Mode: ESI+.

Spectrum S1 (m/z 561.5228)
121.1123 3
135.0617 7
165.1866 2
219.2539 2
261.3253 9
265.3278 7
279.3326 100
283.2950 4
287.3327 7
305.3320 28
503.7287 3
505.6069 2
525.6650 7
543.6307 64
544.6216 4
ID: Ion formula probably C37H69O3+. This scan alone may not settle the call. Much of the strong signal is not assigned to this ion. Retention 3495 s.

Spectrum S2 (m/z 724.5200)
95.0856 16 (C7H11+)
97.0649 10 (C6H9O+)
97.1012 9 (C7H13+)
109.1012 10 (C8H13+)
120.9661 76
121.1011 16 (C9H13+)
135.1168 15 (C10H15+)
145.9977 15 (C2H6NNaO3P+)
149.1324 6 (C11H17+)
164.0082 100 (C2H8NNaO4P+)
176.9923 6 (C3H7NaO5P+)
184.0733 32
185.0769 12
186.0777 11
265.2524 8 (C18H33O+)
279.2681 53 (C19H35O+)
386.2430 6
417.2375 10
441.2376 35 (C21H39NaO6P+)
561.5245 25
583.5059 27 (C37H68NaO3+)
681.4828 63 (C37H71NaO7P+)
ID: Ion formula probably C39H76NNaO7P+. Likely class: Glycerophospholipids. This scan alone may not settle the call. Confidence 0.84. Retention 3503 s.

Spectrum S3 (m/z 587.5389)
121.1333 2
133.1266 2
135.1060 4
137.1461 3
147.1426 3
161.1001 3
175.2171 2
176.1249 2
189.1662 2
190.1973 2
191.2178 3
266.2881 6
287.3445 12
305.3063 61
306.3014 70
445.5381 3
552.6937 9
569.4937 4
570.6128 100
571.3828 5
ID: Ion formula probably C39H71O3+. This scan alone may not settle the call. Much of the strong signal is not assigned to this ion. Retention 3514 s.

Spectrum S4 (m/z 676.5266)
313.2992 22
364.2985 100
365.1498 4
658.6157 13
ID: Ion formula probably C37H75NO7P+. This scan alone may not settle the call. Confidence 0.70. Retention 3478 s.

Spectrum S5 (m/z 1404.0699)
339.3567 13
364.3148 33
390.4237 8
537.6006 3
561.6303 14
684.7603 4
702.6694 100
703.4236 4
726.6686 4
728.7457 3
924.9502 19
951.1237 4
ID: Ion formula probably C78H153N2O14P2+. This ion alone may not settle the call. Much of the strong signal is not assigned to this ion. Retention 3494 s.

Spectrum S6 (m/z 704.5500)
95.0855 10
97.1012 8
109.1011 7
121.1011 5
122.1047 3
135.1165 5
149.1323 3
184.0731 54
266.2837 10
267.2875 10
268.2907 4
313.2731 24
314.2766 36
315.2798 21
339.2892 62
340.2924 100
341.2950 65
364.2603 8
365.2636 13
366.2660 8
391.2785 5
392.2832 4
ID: Small ions: 121.1011 C9H13+, 109.1011 C8H13+, 97.1012 C7H13+, 95.0855 C7H11+. Retention 3493 s.

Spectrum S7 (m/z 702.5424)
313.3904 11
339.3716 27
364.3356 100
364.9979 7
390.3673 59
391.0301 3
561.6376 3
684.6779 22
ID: Ion formula C39H77NO7P+; adduct and structure open. This scan alone may not settle the call. Retention 3489 s.

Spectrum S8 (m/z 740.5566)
266.3076 3
350.2868 6
363.6581 6
364.3010 100 (C26H38N+)
365.1110 3
377.3585 39
378.2849 8
391.3548 2
722.6913 19
ID: A weak lead: PC 34:2, C42H80NO8P, [M+H-H2O]+. This scan alone may not settle the call. Confidence 0.68. Retention 3523 s.

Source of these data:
Species: Homo sapiens
Mass spectrometer: LTQ Orbitrap Velos
Preparation in this study: MPLEx chloroform/methanol extraction of cell monolayers; lipid (organic) phase analysed by LC-MS/MS on an LTQ Orbitrap Velos, positive mode, HSS T3 column.
This injection: time: 0 h; material: primary human airway epithelial cells; method: lipidomics LC-MS/MS positive mode, HSS T3 column, LTQ Orbitrap Velos; treatment: icMERS-CoV infection
Dataset: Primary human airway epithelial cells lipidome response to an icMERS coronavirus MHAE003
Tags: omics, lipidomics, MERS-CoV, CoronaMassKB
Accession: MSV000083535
